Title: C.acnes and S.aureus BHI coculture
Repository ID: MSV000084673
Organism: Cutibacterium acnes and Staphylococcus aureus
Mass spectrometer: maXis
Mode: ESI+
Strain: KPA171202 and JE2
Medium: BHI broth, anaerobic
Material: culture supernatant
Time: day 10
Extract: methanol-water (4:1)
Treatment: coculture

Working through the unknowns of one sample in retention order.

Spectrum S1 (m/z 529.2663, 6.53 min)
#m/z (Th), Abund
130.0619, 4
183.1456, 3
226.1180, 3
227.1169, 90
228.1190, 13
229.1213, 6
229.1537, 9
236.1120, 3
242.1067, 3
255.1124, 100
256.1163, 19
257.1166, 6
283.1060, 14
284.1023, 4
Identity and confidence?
Tentative composition C27H37N4O7+. This ion alone may not settle the call. Estimated probability 0.59.
Peak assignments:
- 227.1169 C14H15N2O+
- 229.1537 C11H21N2O3+
- 255.1124 C15H15N2O2+
- 283.1060 C16H15N2O3+

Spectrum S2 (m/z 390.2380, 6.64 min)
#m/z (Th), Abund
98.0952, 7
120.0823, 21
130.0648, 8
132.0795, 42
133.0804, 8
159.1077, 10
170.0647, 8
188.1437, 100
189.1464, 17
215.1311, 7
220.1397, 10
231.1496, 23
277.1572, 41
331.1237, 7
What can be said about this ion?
Small ions: 132.0795 C9H10N+, 130.0648 C9H8N+, 98.0952 C6H12N+.

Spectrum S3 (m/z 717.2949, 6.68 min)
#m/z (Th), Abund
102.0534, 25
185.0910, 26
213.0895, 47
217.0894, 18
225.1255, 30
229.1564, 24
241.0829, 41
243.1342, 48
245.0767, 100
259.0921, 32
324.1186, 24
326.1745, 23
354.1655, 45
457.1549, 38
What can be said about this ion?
No annotation.

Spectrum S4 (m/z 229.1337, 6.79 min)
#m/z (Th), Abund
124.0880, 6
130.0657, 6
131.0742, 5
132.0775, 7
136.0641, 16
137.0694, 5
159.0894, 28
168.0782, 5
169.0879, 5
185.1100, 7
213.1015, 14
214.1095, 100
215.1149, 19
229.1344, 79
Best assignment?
Ranked ion formulas (unconfirmed): C14H17N2O+ (34% of fragment height). The first would be C14H16N2O as [M+H]+.

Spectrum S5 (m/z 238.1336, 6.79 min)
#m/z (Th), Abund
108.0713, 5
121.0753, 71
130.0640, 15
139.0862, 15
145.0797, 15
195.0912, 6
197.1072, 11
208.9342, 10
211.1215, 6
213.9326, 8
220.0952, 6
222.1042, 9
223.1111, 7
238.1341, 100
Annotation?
Ion C15H16N3+, likely [M+H]+ of C15H15N3; structure open. Estimated probability 0.83.
Structure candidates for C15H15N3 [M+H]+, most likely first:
- 2,7-dimethylacridine-3,6-diamine, Cc1cc2cc3cc(C)c(N)cc3nc2cc1N, p=0.38
- 6-[2-(1H-indol-6-yl)ethyl]pyridin-2-amine, Nc1cccc(CCc2ccc3cc[nH]c3c2)n1, p=0.08
- 5,7-dimethyl-2-(4-methylphenyl)pyrazolo[1,5-a]pyrimidine, Cc1ccc(-c2cc3nc(C)cc(C)n3n2)cc1, p=0.04
- none of these, p=0.50
Peak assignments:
- 121.0753 C7H9N2+ (loss of C8H7N)
- 130.0640 C9H8N+ (loss of C6H8N2)
- 195.0912 C13H11N2+ (loss of C2H5N)
- 197.1072 C13H13N2+ (loss of C2H3N)
- 211.1215 C14H15N2+ (loss of HCN)
- 238.1341 C15H16N3+ (precursor)

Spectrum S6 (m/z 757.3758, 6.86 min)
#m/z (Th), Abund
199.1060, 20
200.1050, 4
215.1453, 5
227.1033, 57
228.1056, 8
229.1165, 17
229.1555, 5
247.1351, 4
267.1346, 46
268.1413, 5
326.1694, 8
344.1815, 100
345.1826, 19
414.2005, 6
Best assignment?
Tentative composition C37H53N6O11+. Estimated probability 0.78.
Peak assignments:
- 199.1060 C9H15N2O3+
- 227.1033 C11H11N6+
- 229.1165 C10H17N2O4+
- 267.1346 C14H15N6+
- 326.1694 C15H24N3O5+
- 414.2005 C22H28N3O5+

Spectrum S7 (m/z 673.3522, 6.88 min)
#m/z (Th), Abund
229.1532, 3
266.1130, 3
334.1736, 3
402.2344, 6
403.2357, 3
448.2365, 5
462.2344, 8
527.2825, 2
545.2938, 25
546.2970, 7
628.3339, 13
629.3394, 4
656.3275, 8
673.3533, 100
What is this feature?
Ion C31H50N6NaO9+, likely [M+Na]+ of C31H50N6O9; structure open. Estimated probability 0.74.
Peak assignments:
- 229.1532 C11H21N2O3+
- 673.3533 C31H50N6NaO9+ (precursor)

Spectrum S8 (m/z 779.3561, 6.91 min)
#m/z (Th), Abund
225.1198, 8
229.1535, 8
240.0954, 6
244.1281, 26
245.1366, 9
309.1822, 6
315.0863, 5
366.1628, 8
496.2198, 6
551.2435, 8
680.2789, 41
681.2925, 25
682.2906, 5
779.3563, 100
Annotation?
Tentative composition C37H52N6NaO11+. This ion alone may not settle the call. Estimated probability 0.74.
Peak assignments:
- 225.1198 C9H18N2NaO3+
- 229.1535 C11H21N2O3+
- 244.1281 C10H18N3O4+
- 681.2925 C32H44N5NaO10+•
- 682.2906 C33H45N3NaO11+ (loss of C4H7N3)
- 779.3563 C37H52N6NaO11+ (precursor)

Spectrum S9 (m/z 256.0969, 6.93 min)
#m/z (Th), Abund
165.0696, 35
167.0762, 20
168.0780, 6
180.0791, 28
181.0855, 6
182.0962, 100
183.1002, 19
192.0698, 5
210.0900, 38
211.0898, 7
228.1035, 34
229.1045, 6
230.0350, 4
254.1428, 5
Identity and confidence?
Ion C15H14NO3+, likely [M+H]+ of C15H13NO3; structure open. A better scan would help confirm this. Estimated probability 0.71.
Structure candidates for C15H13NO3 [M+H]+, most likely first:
- O=Cc1ccc2n1C(Cc1ccccc1)C(=O)OC2, p=0.25
- none of these, p=0.75
Peak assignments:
- 165.0696 C13H9+ (loss of C2H5NO3)
- 180.0791 C13H10N+ (loss of C2H4O3)
- 182.0962 C13H12N+ (loss of C2H2O3)
- 210.0900 C14H12NO+ (loss of CH2O2)

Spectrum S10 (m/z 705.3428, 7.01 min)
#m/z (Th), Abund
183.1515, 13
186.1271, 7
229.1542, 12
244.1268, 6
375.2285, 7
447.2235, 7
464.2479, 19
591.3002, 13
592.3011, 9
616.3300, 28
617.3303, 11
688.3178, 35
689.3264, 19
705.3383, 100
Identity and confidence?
No confident match or formula.

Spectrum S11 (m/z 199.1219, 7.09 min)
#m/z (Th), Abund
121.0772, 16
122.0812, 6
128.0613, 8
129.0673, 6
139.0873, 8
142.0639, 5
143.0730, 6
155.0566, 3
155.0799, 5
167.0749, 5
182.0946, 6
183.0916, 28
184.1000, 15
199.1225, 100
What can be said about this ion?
Composition C13H15N2+; not identified further. A better scan would help confirm this.

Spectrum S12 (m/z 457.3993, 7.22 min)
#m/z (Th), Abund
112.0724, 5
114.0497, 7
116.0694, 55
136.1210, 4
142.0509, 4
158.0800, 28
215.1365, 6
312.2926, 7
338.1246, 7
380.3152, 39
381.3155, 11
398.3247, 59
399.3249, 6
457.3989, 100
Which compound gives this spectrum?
Tentative composition C26H53N2O4+. Estimated probability 0.51.
Peak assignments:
- 116.0694 C5H10NO2+
- 158.0800 C7H12NO3+
- 380.3152 C23H42NO3+ (loss of C3H11NO)
- 398.3247 C23H44NO4+ (loss of C3H9N)
- 457.3989 C26H53N2O4+ (precursor)

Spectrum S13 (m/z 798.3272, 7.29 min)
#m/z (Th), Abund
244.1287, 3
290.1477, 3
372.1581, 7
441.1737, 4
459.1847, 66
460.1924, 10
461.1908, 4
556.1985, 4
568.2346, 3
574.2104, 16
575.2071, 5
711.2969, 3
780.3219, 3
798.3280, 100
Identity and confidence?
Ion C35H49N7NaO13+, likely [M+Na]+ of C35H49N7O13; structure open. Likely class: Polypeptides. This ion alone may not settle the call. Estimated probability 0.89.
Peak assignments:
- 290.1477 C15H20N3O3+
- 711.2969 C34H43N6O11+ (loss of CH6NNaO2)
- 798.3280 C35H49N7NaO13+ (precursor)

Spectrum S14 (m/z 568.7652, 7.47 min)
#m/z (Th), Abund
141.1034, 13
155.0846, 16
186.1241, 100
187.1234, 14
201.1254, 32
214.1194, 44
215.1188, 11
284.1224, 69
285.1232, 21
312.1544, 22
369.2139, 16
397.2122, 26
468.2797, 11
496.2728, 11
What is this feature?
Small ions: 155.0846 C12H11+.

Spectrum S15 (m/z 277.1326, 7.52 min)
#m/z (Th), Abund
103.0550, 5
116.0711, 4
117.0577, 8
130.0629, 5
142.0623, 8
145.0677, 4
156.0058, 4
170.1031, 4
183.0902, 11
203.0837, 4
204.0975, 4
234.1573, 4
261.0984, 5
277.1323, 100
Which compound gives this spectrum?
Tentative composition C18H17N2O+.

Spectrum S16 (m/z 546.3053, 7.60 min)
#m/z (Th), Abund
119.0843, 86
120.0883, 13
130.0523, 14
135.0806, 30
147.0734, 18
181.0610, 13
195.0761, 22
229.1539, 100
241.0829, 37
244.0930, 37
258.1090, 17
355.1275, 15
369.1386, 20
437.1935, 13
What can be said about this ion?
Small ions: 119.0843 C9H11+.

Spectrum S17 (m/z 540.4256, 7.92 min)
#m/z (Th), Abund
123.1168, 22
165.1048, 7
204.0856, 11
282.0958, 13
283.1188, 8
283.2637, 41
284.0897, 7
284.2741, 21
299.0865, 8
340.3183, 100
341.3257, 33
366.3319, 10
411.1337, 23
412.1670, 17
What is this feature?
Tentative composition C31H58NO6+. Estimated probability 0.73.
Peak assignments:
- 123.1168 C9H15+
- 204.0856 C8H14NO5+
- 340.3183 C21H42NO2+

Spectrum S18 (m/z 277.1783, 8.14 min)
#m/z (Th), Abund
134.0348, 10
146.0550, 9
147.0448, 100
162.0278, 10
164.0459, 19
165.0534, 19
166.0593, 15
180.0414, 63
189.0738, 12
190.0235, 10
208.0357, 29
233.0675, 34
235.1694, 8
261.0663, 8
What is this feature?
Tentative composition C17H25O3+. A better scan would help confirm this. Much of the strong signal is not assigned to this ion.

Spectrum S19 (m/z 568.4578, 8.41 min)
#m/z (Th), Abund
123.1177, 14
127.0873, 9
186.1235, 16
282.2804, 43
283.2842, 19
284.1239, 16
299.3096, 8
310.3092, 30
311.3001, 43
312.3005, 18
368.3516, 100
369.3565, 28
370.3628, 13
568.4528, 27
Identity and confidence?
Ion C33H62NO6+, likely [M+H]+ of C33H61NO6; structure open. A better scan would help confirm this. Estimated probability 0.78.
Structure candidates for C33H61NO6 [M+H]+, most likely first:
- CCCCCCCCCCCCCCCCCC(=O)OCCN1C(C)(C)CC(OC(=O)CCC(=O)O)CC1(C)C (in silico), p=0.15
- none of these, p=0.85
Peak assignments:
- 284.1239 C14H20O6+•
- 310.3092 C20H40NO+
- 368.3516 C23H46NO2+
- 568.4528 C33H62NO6+ (precursor)

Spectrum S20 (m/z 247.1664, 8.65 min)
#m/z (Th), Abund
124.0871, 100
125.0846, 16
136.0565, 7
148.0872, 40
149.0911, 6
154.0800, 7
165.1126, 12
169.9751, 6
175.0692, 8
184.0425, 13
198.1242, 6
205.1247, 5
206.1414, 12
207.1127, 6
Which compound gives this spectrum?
Composition C12H19N6+; not identified further. A better scan would help confirm this. Estimated probability 0.97.
Peak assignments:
- 124.0871 C6H10N3+ (loss of C6H9N3)
- 148.0872 C8H10N3+ (loss of C4H9N3)
- 165.1126 C8H13N4+ (loss of C4H6N2)

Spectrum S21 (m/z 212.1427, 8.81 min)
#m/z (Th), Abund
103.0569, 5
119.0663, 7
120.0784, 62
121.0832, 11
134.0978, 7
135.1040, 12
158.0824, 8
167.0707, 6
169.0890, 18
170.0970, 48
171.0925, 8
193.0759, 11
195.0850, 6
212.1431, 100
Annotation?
Composition C15H18N+; not identified further. A better scan would help confirm this.

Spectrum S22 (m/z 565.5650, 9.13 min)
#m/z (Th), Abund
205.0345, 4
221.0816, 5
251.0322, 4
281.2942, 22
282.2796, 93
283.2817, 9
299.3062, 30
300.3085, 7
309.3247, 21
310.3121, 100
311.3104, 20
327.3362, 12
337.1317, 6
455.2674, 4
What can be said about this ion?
Composition C36H73N2O2+; not identified further. A better scan would help confirm this.

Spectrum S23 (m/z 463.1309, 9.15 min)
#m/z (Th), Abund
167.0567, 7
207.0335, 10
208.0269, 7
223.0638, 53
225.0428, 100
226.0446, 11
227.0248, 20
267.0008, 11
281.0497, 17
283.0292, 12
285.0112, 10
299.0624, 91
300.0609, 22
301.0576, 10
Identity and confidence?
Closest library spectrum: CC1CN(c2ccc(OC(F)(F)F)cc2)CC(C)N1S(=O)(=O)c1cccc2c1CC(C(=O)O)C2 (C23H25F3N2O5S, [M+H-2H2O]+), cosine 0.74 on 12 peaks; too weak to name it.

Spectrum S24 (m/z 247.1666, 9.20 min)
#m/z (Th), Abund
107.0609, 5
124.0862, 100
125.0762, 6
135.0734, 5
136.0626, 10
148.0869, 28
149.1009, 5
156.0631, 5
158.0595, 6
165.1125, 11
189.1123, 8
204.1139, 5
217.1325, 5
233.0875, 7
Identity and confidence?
Tentative composition C12H19N6+. A better scan would help confirm this. Estimated probability 0.90.
Peak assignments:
- 124.0862 C6H10N3+ (loss of C6H9N3)
- 148.0869 C8H10N3+ (loss of C4H9N3)
- 165.1125 C8H13N4+ (loss of C4H6N2)
- 189.1123 C10H13N4+ (loss of C2H6N2)

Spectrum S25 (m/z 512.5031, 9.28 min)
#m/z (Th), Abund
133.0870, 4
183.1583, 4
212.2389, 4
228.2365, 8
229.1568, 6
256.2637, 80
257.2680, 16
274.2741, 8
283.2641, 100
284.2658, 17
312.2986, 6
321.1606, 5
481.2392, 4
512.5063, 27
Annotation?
Composition C32H66NO3+; not identified further. A better scan would help confirm this.

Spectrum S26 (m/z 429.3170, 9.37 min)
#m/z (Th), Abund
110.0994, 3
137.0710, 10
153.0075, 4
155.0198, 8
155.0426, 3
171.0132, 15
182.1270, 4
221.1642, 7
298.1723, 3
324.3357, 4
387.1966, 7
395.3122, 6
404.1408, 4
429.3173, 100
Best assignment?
Small ions: 137.0710 C7H9N2O+.

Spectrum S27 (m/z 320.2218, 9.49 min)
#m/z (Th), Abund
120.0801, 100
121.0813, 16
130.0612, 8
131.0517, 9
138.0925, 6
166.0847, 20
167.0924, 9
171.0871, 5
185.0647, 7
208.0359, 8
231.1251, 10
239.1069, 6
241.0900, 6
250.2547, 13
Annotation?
[M+H]+ of C19H29NO3; probably Phe-C10:0, CCCCCCCCCC(=O)NC(Cc1ccccc1)C(=O)O or a near isomer. Likely class: Carboxylic acids and derivatives. Estimated probability 0.79.
Structure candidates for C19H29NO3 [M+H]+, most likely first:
- Phe-C10:0, CCCCCCCCCC(=O)NC(Cc1ccccc1)C(=O)O, p=0.40
- 2-(3,7-dimethyloctanoylamino)-3-phenylpropanoic acid, CC(C)CCCC(C)CC(=O)NC(Cc1ccccc1)C(=O)O, p=0.06
- none of these, p=0.54
Peak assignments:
- 120.0801 C8H10N+
- 166.0847 C9H12NO2+ (loss of C10H18O)
- 231.1251 C14H17NO2+•

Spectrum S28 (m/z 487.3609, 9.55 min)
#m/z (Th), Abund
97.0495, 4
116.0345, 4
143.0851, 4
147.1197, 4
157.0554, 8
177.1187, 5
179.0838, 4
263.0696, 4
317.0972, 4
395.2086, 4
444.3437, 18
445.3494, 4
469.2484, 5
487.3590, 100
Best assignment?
Tentative composition C25H52NaO7+. This ion alone may not settle the call.

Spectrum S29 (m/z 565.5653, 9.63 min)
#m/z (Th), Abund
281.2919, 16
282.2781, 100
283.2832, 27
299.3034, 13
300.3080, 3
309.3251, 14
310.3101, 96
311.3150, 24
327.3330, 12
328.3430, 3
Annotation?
[M+H]+ of C36H72N2O2; probably N-[2-(hexadecanoylamino)ethyl]octadecanamide, CCCCCCCCCCCCCCCCCC(=O)NCCNC(=O)CCCCCCCCCCCCCCC or a near isomer. Likely class: Fatty Acyls. Estimated probability 0.73.
Structure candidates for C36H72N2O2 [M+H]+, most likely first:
- N-[2-(hexadecanoylamino)ethyl]octadecanamide, CCCCCCCCCCCCCCCCCC(=O)NCCNC(=O)CCCCCCCCCCCCCCC, p=0.73
- none of these, p=0.27
Peak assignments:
- 282.2781 C18H36NO+
- 299.3034 C18H39N2O+
- 309.3251 C20H41N2+
- 310.3101 C20H40NO+
